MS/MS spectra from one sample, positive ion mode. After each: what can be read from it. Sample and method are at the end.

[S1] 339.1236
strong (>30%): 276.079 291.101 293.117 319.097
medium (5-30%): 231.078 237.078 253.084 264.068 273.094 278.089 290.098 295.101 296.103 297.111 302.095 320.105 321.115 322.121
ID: C20H19O5+; most likely C20H18O5 as [M+H]+. No structure assigned. RT = 148 s.
Peaks: m/z 231.078 C17H11O+; m/z 237.078 C12H13O5+; m/z 253.084 C16H13O3+ (C4H6O2 lost); m/z 273.094 C19H13O2+ (CH6O3 lost); m/z 291.101 C19H15O3+ (CH4O2 lost); m/z 293.117 C19H17O3+ (CH2O2 lost); m/z 297.111 C18H17O4+ (C2H2O lost); m/z 321.115 C20H17O4+ (H2O lost)

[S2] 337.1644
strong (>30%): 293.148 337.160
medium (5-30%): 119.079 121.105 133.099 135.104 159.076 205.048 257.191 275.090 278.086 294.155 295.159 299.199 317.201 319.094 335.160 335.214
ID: Ion formula probably C16H26NaO6+. Another ion of the same compound would help confirm this. Much of the strong signal is not assigned to this ion. RT = 233 s

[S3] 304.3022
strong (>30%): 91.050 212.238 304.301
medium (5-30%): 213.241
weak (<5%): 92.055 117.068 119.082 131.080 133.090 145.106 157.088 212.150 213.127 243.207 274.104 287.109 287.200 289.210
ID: [M]+ of C21H38N; probably Benzododecinium, CCCCCCCCCCCC[N+](C)(C)Cc1ccccc1 or a near isomer. Class: Benzene and substituted derivatives. This scan alone may not settle the call. RT = 241 s.
Ranked candidates for C21H38N [M]+: Benzododecinium, CCCCCCCCCCCC[N+](C)(C)Cc1ccccc1, p=0.88; none of these, p=0.12
Peaks: m/z 117.068 C9H9+; m/z 212.238 C14H30N+ (C7H8 lost); m/z 304.301 C21H38N+ (precursor)

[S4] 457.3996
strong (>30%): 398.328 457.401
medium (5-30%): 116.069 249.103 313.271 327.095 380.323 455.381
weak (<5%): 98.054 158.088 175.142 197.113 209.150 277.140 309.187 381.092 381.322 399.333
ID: By mass alone: 116.069 C5H10NO2+. RT = 252 s

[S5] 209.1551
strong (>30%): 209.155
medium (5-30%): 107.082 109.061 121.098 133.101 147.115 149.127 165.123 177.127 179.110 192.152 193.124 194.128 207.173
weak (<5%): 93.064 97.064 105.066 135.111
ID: Ion formula probably C13H21O2+. RT = 253 s

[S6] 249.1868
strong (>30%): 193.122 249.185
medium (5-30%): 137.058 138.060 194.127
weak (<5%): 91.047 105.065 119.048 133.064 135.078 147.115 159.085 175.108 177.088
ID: Likely 3',5'-Bis(tert-butyl)-4'-hydroxyacetophenone, CC(=O)c1cc(C(C)(C)C)c(O)c(C(C)(C)C)c1 (C16H24O2, [M+H]+). RT = 256 s.
Ranked candidates for C16H24O2 [M+H]+: 3',5'-Bis(tert-butyl)-4'-hydroxyacetophenone, CC(=O)c1cc(C(C)(C)C)c(O)c(C(C)(C)C)c1, p=0.85; 1-(3,5-dibutyl-4-hydroxyphenyl)ethanone, CCCCc1cc(C(C)=O)cc(CCCC)c1O, p=0.04; none of these, p=0.11
Peaks: m/z 137.058 C8H9O2+; m/z 193.122 C12H17O2+ from *c1cc(C(C)=O)cc(C(C)(C)C)c1O; m/z 249.185 C16H25O2+ (precursor)

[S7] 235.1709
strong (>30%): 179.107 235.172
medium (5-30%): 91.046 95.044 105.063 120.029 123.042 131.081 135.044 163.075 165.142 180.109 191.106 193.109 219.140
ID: C15H23O2+; most likely C15H22O2 as [M+H]+. No structure assigned. RT = 257 s.
Ranked candidates for C15H22O2 [M+H]+: CCc1ccc(C(=O)OC(CC)C(C)C)cc1, p=0.13; none of these, p=0.87
Peaks: m/z 123.042 C7H7O2+; m/z 135.044 C8H7O2+; m/z 163.075 C10H11O2+ (C5H12 lost); m/z 179.107 C11H15O2+ (C4H8 lost); m/z 191.106 C12H15O2+ (C3H8 lost); m/z 219.140 C14H19O2+ (CH4 lost)

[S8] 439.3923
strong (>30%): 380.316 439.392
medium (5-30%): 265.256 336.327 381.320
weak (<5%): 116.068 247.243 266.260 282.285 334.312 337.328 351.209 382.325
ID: Ion formula probably C26H51N2O3+. This scan alone may not settle the call. RT = 265 s.
Peaks: m/z 334.312 C22H40NO+; m/z 336.327 C22H42NO+; m/z 380.316 C23H42NO3+ (C3H9N lost); m/z 439.392 C26H51N2O3+ (precursor)

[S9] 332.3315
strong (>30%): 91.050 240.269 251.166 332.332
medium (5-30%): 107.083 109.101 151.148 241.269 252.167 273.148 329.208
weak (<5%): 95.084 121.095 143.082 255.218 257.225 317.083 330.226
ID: Tentatively Benzyl-dimethyl-tetradecylammonium, CCCCCCCCCCCCCC[N+](C)(C)Cc1ccccc1 or a related isomer (C23H42N, [M]+). RT = 266 s

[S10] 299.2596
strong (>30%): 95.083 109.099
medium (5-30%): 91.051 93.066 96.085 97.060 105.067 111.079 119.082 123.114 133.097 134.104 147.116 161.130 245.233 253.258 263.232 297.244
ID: Ion formula probably C18H35O3+. Much of the strong signal is not assigned to this ion. RT = 292 s

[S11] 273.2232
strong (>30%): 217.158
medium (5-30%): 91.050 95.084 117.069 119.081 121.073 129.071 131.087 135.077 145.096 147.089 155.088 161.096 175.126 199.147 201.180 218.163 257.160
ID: Ion formula probably C19H29O+. RT = 297 s.
Peaks: m/z 95.084 C7H11+; m/z 117.069 C9H9+; m/z 129.071 C10H9+; m/z 131.087 C10H11+; m/z 161.096 C11H13O+; m/z 199.147 C15H19+ (C4H10O lost); m/z 217.158 C15H21O+ (C4H8 lost)

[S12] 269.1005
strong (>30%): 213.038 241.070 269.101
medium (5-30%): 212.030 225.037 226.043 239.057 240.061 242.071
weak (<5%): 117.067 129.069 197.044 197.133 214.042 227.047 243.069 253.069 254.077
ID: Likely 2,4-Diethyl-thioxanthen-9-one, CCc1cc(CC)c2sc3ccccc3c(=O)c2c1 (C17H16OS, [M+H]+). Class: Benzothiophenes. This scan alone may not settle the call. RT = 303 s.
Ranked candidates for C17H16OS [M+H]+: 2,4-Diethyl-thioxanthen-9-one, CCc1cc(CC)c2sc3ccccc3c(=O)c2c1, p=0.85; none of these, p=0.15
Peaks: m/z 213.038 C13H9OS+ (C4H8 lost); m/z 225.037 C14H9OS+ (C3H8 lost); m/z 241.070 C15H13OS+ (C2H4 lost); m/z 253.069 C16H13OS+ (CH4 lost); m/z 269.101 C17H17OS+ (precursor)

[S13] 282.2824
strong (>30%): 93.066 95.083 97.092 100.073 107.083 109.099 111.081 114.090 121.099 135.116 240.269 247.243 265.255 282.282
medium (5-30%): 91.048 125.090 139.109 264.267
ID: Composition C18H36NO+; not identified further. This scan alone may not settle the call. Much of the strong signal is not assigned to this ion. RT = 320 s

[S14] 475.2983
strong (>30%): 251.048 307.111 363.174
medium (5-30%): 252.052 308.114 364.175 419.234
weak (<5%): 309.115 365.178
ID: [M+H]+ of C28H43O4P; best candidate, uncertain: bis(2,4-ditert-butylphenyl) hydrogen phosphate, CC(C)(C)c1ccc(OP(=O)(O)Oc2ccc(C(C)(C)C)cc2C(C)(C)C)c(C(C)(C)C)c1. Class: Organic phosphoric acids and derivatives. RT = 323 s.
Ranked candidates for C28H43O4P [M+H]+: bis(2,4-ditert-butylphenyl) hydrogen phosphate, CC(C)(C)c1ccc(OP(=O)(O)Oc2ccc(C(C)(C)C)cc2C(C)(C)C)c(C(C)(C)C)c1, p=0.57; none of these, p=0.43
Peaks: m/z 307.111 C16H20O4P+; m/z 363.174 C20H28O4P+; m/z 419.234 C24H36O4P+ (C4H8 lost)

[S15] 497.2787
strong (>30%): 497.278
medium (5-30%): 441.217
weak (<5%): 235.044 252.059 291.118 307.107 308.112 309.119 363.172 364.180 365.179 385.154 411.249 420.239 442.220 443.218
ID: [M+Na]+ of C28H43O4P; best candidate, uncertain: bis(2,4-ditert-butylphenyl) hydrogen phosphate, CC(C)(C)c1ccc(OP(=O)(O)Oc2ccc(C(C)(C)C)cc2C(C)(C)C)c(C(C)(C)C)c1. Class: Organic phosphoric acids and derivatives. Another ion of the same compound would help confirm this. RT = 324 s.
Peaks: m/z 385.154 C20H27NaO4P+; m/z 441.217 C24H35NaO4P+ (C4H8 lost); m/z 497.278 C28H43NaO4P+ (precursor)

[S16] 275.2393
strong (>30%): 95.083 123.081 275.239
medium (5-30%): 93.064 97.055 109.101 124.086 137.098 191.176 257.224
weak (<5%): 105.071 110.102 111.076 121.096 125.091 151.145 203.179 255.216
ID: C19H31O+; most likely C19H30O as [M+H]+. No structure assigned. Class: Prenol lipids. RT = 332 s.
Ranked candidates for C19H30O [M+H]+: C=C1C(=O)CCC2C1(C)CCC1C(C)(C)CCCC12C, p=0.17; CCC1=C2CCC3C(C)(C)CCCC3(C)C2CCC1=O, p=0.08; CC(=O)C1=CC2(C)CCC3C(C)(C)CCCC3(C)C2C1, p=0.04; CC(C)C1CCC2(C)CC3=CC(=O)CC3C(C)CCC12, p=0.04; none of these, p=0.67
Peaks: m/z 109.101 C8H13+; m/z 123.081 C8H11O+; m/z 137.098 C9H13O+; m/z 257.224 C19H29+ (H2O lost); m/z 275.239 C19H31O+ (precursor)

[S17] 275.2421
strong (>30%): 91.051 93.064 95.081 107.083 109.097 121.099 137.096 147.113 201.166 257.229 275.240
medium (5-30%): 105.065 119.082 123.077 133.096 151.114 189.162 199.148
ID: Mass differences fit H2O to 257.229. By mass alone: 133.096 C5H13N2O2+. RT = 338 s

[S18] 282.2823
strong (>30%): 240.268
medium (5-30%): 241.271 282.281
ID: Ion formula probably C18H36NO+. RT = 357 s.
Peaks: m/z 240.268 C16H34N+ (C2H2O lost); m/z 282.281 C18H36NO+ (precursor)

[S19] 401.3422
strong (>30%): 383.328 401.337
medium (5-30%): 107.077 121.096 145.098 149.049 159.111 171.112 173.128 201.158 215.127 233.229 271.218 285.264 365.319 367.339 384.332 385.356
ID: Composition C27H45O2+; not identified further. RT = 362 s

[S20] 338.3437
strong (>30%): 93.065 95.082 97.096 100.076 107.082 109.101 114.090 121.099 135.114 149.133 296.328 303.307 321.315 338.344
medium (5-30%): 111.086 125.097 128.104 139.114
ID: Composition C22H44NO+; not identified further. This scan alone may not settle the call. Much of the strong signal is not assigned to this ion. RT = 371 s

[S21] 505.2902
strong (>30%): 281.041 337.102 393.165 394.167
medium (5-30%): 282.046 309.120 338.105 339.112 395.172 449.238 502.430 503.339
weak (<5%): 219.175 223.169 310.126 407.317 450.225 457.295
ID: Ion formula probably C29H46O3PS+. This scan alone may not settle the call. RT = 378 s.
Ranked candidates for C29H45O3PS [M+H]+: CSP(=O)(Oc1ccc(C(C)(C)C)cc1C(C)(C)C)Oc1ccc(C(C)(C)C)cc1C(C)(C)C (in silico), p=0.10; none of these, p=0.90
Peaks: m/z 281.041 C13H14O3PS+; m/z 337.102 C17H22O3PS+; m/z 393.165 C21H30O3PS+

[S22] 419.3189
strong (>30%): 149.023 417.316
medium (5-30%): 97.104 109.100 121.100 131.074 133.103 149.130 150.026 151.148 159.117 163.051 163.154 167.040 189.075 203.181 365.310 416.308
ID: C26H43O4+; most likely C26H42O4 as [M+H]+. No structure assigned. Class: Benzene and substituted derivatives. This scan alone may not settle the call. RT = 379 s.
Ranked candidates for C26H42O4 [M+H]+: Diisononyl phthalate, CC(C)CCCCCCOC(=O)c1ccccc1C(=O)OCCCCCCC(C)C, p=0.30; Octyl decyl phthalate, CCCCCCCCCCOC(=O)c1ccccc1C(=O)OCCCCCCCC, p=0.03; Dinonyl phthalate, CCCCCCCCCOC(=O)c1ccccc1C(=O)OCCCCCCCCC, p=0.03; none of these, p=0.64
Peaks: m/z 109.100 C8H13+; m/z 121.100 C9H13+; m/z 149.023 C8H5O3+; m/z 151.148 C11H19+; m/z 159.117 C12H15+; m/z 203.181 C15H23+

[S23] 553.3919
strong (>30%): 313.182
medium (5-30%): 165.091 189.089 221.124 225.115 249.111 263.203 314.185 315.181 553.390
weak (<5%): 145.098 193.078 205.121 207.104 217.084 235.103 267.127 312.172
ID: Ion formula probably C30H58NaO5S+. RT = 396 s.
Ranked candidates for C30H58O5S [M+Na]+: Didodecyl 3,3'-sulphinylbispropionate, CCCCCCCCCCCCOC(=O)CC[S+]([O-])CCC(=O)OCCCCCCCCCCCC, p=0.35; none of these, p=0.65
Peaks: m/z 165.091 C10H13O2+; m/z 225.115 C9H21O4S+; m/z 553.390 C30H58NaO5S+ (precursor)

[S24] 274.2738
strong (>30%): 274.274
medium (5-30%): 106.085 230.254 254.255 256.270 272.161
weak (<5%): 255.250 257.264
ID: Ion formula probably C16H36NO2+. This scan alone may not settle the call. RT = 399 s

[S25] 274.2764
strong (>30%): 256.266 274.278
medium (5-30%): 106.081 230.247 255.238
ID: C16H36NO2+; most likely C16H35NO2 as [M+H]+. No structure assigned. This scan alone may not settle the call. RT = 420 s.
Ranked candidates: Lauryldiethanolamine, CCCCCCCCCCCCN(CCO)CCO as [M+H]+, p=0.29; Palmitic acid, CCCCCCCCCCCCCCCC(=O)O as [M+NH4]+, p=0.06; none of these, p=0.65
Peaks: m/z 230.247 C14H32NO+ (C2H4O lost); m/z 256.266 C16H34NO+ (H2O lost)

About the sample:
Acquired on: microTOF LC
Preparation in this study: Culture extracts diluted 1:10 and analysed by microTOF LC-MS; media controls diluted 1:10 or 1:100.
Medium: minimal medium (MM)
Run type: medium control
Dataset: Streptomyces species QL37 standards
MassIVE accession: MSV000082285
